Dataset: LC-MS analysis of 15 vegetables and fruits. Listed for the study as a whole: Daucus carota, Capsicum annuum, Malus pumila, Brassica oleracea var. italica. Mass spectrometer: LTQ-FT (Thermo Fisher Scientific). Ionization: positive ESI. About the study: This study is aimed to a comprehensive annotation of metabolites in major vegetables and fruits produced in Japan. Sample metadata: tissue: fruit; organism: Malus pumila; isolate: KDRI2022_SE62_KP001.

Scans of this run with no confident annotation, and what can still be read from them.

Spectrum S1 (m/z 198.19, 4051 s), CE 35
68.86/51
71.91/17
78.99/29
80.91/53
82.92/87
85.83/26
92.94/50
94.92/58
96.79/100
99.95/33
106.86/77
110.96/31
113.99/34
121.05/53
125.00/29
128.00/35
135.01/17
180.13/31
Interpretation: Tentative composition C12H24NO+. This spectrum alone may not be enough to confirm it.

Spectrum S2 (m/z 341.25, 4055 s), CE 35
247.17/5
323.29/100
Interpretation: Tentative composition C23H33O2+. This spectrum alone may not be enough to confirm it.

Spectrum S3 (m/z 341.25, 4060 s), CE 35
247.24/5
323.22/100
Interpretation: Tentative composition C23H33O2+. This spectrum alone may not be enough to confirm it.

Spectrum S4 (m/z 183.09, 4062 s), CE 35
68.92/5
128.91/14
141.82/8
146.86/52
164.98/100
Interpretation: Tentative composition C6H15O6+. This spectrum alone may not be enough to confirm it.

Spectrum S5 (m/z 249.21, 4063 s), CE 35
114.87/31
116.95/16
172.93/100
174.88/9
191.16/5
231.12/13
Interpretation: Tentative composition C13H29O4+. This spectrum alone may not be enough to confirm it.

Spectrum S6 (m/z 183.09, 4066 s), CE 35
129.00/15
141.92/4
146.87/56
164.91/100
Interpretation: Tentative composition C6H15O6+. This spectrum alone may not be enough to confirm it.

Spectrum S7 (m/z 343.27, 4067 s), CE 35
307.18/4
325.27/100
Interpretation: Tentative composition C20H39O2S+. This spectrum alone may not be enough to confirm it.

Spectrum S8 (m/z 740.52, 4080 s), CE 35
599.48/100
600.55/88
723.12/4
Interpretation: Tentative composition C41H75NO8P+. This spectrum alone may not be enough to confirm it.
